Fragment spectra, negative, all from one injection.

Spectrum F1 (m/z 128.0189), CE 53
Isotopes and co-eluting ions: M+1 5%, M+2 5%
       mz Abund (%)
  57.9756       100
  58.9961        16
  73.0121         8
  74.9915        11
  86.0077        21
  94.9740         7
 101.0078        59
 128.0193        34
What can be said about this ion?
Neutral losses: HCN to 101.0078, C2H2O to 86.0077. Elutes at 81 s.

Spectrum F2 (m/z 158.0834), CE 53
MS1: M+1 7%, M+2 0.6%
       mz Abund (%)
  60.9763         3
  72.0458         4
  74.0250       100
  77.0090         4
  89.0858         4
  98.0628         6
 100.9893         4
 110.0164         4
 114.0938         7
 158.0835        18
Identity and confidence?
Tentative composition C7H12NO3-. Elutes at 84 s.
Annotated peaks: m/z 158.0835 precursor | m/z 74.0250 C2H4NO2- (loss of C5H8O)
Chance of each structure for C7H13NO3 [M-H]-: 16% Isovalerylglycine, CC(C)CC(=O)NCC(=O)O | 10% 2-methylbutyrylglycine, CCC(C)C(=O)NCC(=O)O | 74% none of these

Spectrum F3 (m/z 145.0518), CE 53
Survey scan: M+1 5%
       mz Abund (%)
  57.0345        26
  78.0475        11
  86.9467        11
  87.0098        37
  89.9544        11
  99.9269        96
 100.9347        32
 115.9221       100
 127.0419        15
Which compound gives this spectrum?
Neutral losses: H2O to 127.0419. Small ions: 57.0345 C3H5O-. Elutes at 84 s.

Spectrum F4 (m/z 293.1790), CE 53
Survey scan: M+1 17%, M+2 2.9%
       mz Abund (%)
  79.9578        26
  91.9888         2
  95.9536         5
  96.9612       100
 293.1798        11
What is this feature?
Tentative composition C14H29O4S-. This ion alone may not settle the call. Elutes at 85 s.
Annotated peaks: m/z 293.1798 precursor | m/z 96.9612 HO4S-

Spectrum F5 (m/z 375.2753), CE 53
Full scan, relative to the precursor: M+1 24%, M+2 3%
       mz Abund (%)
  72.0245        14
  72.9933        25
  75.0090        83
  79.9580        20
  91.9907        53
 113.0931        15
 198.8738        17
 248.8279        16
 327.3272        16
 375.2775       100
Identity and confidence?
Tentative composition C20H39O6-. This scan alone may not settle the call. Elutes at 85 s.
Annotated peaks: m/z 375.2775 precursor | m/z 75.0090 C2H3O3- | m/z 72.9933 C2HO3-

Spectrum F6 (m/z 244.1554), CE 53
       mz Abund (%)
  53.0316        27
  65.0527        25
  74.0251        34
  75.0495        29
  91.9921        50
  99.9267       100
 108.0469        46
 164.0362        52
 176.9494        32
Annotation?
Ion formula C12H22NO4-; adduct and structure open. This scan alone may not settle the call. Much of the strong signal is not assigned to this ion. Elutes at 87 s.

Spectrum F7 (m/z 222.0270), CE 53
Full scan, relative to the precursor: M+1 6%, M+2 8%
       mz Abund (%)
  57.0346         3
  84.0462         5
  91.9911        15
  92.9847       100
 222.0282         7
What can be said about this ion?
Likely formula C7H13NO3S2 ([M-H]-, ion C7H12NO3S2-). Class: Carboxylic acids and derivatives. Elutes at 87 s.
Annotated peaks: m/z 222.0282 precursor | m/z 92.9847 C2H5S2- | m/z 84.0462 C4H6NO-
Chance of each structure for C7H13NO3S2 [M-H]-: 48% 2-acetamido-3-(methylsulfanylmethylsulfanyl)propanoic acid, CSCSCC(NC(C)=O)C(=O)O | 3% CCSSCC(NC(C)=O)C(=O)O (in silico) | 49% none of these

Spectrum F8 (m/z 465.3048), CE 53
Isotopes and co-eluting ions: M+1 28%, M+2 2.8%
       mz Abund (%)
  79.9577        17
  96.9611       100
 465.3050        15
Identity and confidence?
Likely cholesterol sulfate, CC(C)CCCC(C)C1CCC2C3CC=C4CC(OS(=O)(=O)O)CCC4(C)C3CCC12C or a close isomer (C27H46O4S, [M-H]-). Class: Steroids and steroid derivatives. This scan alone may not settle the call. Elutes at 87 s.
Annotated peaks: m/z 465.3050 precursor | m/z 96.9611 HO4S-
Chance of each structure for C27H46O4S [M-H]-: 42% cholesterol sulfate, CC(C)CCCC(C)C1CCC2C3CC=C4CC(OS(=O)(=O)O)CCC4(C)C3CCC12C | 58% none of these

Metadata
Instrument: Thermo Q Exactive Orbitrap
Preparation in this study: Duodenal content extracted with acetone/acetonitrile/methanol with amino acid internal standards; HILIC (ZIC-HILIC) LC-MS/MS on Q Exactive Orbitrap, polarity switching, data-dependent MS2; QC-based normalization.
Sample metadata: run type: pooled QC; material: Duodenum; chromatography: HILIC; Merck SeQuant ZIC-HILIC (150 x 2.1 mm, 5 µm); sample source: Quality Control; treatment group: Quality Control
Study: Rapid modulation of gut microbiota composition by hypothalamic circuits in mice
